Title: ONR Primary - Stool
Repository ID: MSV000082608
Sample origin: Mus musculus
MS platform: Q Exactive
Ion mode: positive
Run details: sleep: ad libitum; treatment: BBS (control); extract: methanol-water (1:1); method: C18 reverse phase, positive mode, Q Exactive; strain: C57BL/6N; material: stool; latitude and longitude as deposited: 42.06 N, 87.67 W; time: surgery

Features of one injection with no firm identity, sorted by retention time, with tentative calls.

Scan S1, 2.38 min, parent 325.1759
strong (>30%): 325.176 [C16H25N2O5+ precursor]
medium (5-30%): 290.149 84.081 [C5H10N+]
weak (<5%): 308.159 307.164 [C16H23N2O4+ loss of H2O] 278.187 217.120 207.113 [C11H15N2O2+] 165.055 [C9H9O3+] 154.986 151.086 [C8H11N2O+] 136.076 [C8H10NO+] 130.086 [C6H12NO2+] 125.901 112.050 110.071 103.027 101.060 [C5H9O2+] 83.049 [C5H7O+] 70.065 [C4H8N+] 59.892 55.055 [C4H7+]
Assignment: Best ion formula, uncertain: C16H25N2O5+. This scan alone may not settle the call.

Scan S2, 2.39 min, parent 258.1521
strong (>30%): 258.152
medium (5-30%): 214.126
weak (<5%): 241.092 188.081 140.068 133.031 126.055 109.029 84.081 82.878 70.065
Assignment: Tentative formulas, best first: C13H24NO2S+, score 0.61. Under C13H24NO2S+: fragments: 214.126 C11H20NOS+, 133.031 C5H9O2S+, 126.055 C6H8NO2+, 109.029 C6H5O2+, 84.081 C5H10N+, 70.065 C4H8N+. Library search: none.

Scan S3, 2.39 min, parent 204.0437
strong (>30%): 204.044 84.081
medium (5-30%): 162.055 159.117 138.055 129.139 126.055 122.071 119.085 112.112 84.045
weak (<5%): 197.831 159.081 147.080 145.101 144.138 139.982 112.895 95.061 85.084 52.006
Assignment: Best ion formula, uncertain: C6H10N3O3S+. This scan alone may not settle the call.

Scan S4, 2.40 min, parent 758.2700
strong (>30%): 204.087 [C8H14NO5+] 189.076 [C8H13O5+] 168.066 [C8H10NO3+] 138.055 [C7H8NO2+] 85.028 [C4H5O2+]
medium (5-30%): 186.076 [C8H12NO4+] 171.066 [C8H11O4+] 144.065 [C6H10NO3+] 129.055 [C6H9O3+] 127.039 [C6H7O3+] 126.055 [C6H8NO2+] 111.044 [C6H7O2+]
weak (<5%): 635.415 538.412 176.123 168.158 166.830
Assignment: Tentatively CC(=O)NC1C(OC2C(CO)OC(O)C(O)C2OC2OC(C)C(O)C(O)C2OC(C)=O)OC(CO)C(O)C1OC1OC(CO)C(OC(C)=O)C(O)C1O or a related isomer (C30H49NO22, [M+H-H2O]+).

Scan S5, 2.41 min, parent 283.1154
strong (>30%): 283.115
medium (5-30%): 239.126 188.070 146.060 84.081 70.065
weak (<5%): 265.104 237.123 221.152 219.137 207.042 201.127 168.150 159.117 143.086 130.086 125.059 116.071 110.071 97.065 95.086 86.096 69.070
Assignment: Losses from the precursor: CO2 to 239.126. By mass alone: 159.117 C12H15+, 130.086 C6H12NO2+, 116.071 C5H10NO2+, 110.071 C5H8N3+, 97.065 C6H9O+, 95.086 C7H11+, 86.096 C5H12N+, 84.081 C5H10N+, 70.065 C4H8N+, 69.070 C5H9+. Possible markers: 110.071 (histidine immonium), 86.096 (leucine or isoleucine immonium), 84.081 (lysine or pipecolate immonium). No formula scored well. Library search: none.

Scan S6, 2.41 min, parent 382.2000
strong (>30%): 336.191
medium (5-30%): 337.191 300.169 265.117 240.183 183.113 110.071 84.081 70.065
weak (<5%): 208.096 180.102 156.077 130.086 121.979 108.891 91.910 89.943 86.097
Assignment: Best ion formula, uncertain: C23H28NO4+. This scan alone may not settle the call.

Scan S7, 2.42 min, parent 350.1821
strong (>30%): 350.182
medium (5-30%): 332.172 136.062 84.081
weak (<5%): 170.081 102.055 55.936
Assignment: Losses from the precursor: H2O to 332.172. Tentative formulas, best first: C16H24N5O4+, score 0.89. Top candidate: [M+H]+ of C16H23N5O4. Under C16H24N5O4+: main product ions: 332.172 C16H22N5O3+, 170.081 C8H12NO3+, 136.062 C5H6N5+, 102.055 C4H8NO2+, 84.081 C5H10N+. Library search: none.

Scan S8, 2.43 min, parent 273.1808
strong (>30%): 273.181 [C13H25N2O4+ precursor]
medium (5-30%): 255.170 [C13H23N2O3+ loss of H2O] 246.051 237.160 [C13H21N2O2+ loss of 2 H2O] 219.149 [C13H19N2O+ loss of 3 H2O] 211.130 210.149 [C12H20NO2+ loss of CH5NO2] 202.061
weak (<5%): 256.172 255.113 248.066 247.053 238.143 [C13H20NO3+ loss of H2O + NH3] 228.040 209.108 194.118 [C11H16NO2+ loss of C2H9NO2] 193.121 [C12H17O2+ loss of CH8N2O2] 192.139 [C12H18NO+ loss of CH7NO3] 191.154 [C12H19N2+ loss of CH6O4] 184.133 [C10H18NO2+ loss of C3H7NO2] 182.154 [C11H20NO+ loss of C2H5NO3] 175.111 [C12H15O+ loss of CH10N2O3] 164.143 [C11H18N+] 157.101 [C12H13+] 150.128 [C10H16N+] 147.117 [C11H15+] 99.055 [C4H7N2O+] 95.049 [C6H7O+] 91.054 [C7H7+] 84.081 [C5H10N+] 83.086 [C6H11+] 81.070 [C6H9+] 81.045 [C4H5N2+] 81.034 [C5H5O+] 80.050 [C5H6N+] 73.040 [C2H5N2O+]
Assignment: Best ion formula, uncertain: C13H25N2O4+. This scan alone may not settle the call.

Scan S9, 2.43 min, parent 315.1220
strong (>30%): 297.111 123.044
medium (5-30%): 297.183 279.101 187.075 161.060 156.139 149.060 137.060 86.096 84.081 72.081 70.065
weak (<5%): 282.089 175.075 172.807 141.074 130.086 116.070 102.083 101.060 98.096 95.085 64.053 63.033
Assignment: Losses from the precursor: H2O to 297.111, 2 H2O to 279.101. By mass alone: 156.139 C9H18NO+, 123.044 C7H7O2+, 86.096 C5H12N+, 84.081 C5H10N+, 72.081 C4H10N+, 70.065 C4H8N+. Possible markers: 84.081 (lysine or pipecolate immonium). No formula scored well. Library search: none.

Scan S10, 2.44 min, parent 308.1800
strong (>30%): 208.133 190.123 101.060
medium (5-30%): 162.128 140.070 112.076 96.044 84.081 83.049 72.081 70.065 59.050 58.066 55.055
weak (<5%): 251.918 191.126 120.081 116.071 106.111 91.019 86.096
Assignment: By mass alone: 162.128 C11H16N+, 112.076 C6H10NO+, 101.060 C5H9O2+, 96.044 C5H6NO+, 84.081 C5H10N+, 83.049 C5H7O+, 72.081 C4H10N+, 70.065 C4H8N+, 59.050 C3H7O+, 58.066 C3H8N+, 55.055 C4H7+. Possible markers: 84.081 (lysine or pipecolate immonium), 70.065 (proline immonium). No formula scored well. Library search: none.

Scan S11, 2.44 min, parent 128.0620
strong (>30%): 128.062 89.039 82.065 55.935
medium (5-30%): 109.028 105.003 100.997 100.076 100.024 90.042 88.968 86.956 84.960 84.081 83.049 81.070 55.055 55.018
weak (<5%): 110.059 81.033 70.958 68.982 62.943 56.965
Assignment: By mass alone: 89.039 C7H5+. No formula scored well. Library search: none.

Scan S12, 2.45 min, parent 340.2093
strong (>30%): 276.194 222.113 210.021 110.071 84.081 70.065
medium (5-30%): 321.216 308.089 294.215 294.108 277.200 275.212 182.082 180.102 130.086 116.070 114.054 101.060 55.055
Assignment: Losses from the precursor: CH2O2 + H2O to 276.194. By mass alone: 130.086 C6H12NO2+, 116.070 C5H10NO2+, 110.071 C5H8N3+, 101.060 C5H9O2+, 84.081 C5H10N+, 70.065 C4H8N+, 55.055 C4H7+. Possible markers: 110.071 (histidine immonium), 84.081 (lysine or pipecolate immonium), 70.065 (proline immonium). No formula scored well. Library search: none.

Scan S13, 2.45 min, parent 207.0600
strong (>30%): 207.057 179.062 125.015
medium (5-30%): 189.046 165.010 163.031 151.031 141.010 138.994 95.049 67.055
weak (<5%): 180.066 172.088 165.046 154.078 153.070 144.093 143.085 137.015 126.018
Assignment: By mass alone: 95.049 C6H7O+, 67.055 C5H7+. No formula scored well. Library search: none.

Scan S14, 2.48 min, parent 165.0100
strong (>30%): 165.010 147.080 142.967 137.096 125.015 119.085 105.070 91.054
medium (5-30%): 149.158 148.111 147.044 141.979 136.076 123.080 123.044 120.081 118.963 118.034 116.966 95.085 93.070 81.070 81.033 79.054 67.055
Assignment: No formula scored well. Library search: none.

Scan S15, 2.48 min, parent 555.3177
strong (>30%): 555.318 [C30H43N4O6+ precursor] 100.076 [C5H10NO+]
medium (5-30%): 537.308 [C30H41N4O5+ loss of H2O] 421.213 [C25H29N2O4+] 225.091 [C15H13O2+] 171.149 [C9H19N2O+] 155.118 [C8H15N2O+]
weak (<5%): 538.309
Assignment: Best ion formula, uncertain: C30H43N4O6+. This scan alone may not settle the call.

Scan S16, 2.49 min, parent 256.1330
strong (>30%): 256.133 [C16H18NO2+ precursor] 191.118 156.081 [C11H10N+]
medium (5-30%): 192.122 140.070 [C7H10NO2+] 123.055 112.076 [C6H10NO+] 101.060 [C5H9O2+] 84.081 [C5H10N+] 83.049 [C5H7O+] 55.055 [C4H7+]
weak (<5%): 252.150 238.182 233.049 209.128 204.934 110.071 70.065 [C4H8N+] 69.070 [C5H9+] 61.966 59.050 57.033
Assignment: Ion C16H18NO2+, likely [M]+ of C16H18NO2; structure open.
Ranked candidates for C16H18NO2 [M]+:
O=C(O)CCCC[n+]1ccc(-c2ccccc2)cc1 (in silico) (0.18)
none of these (0.82)
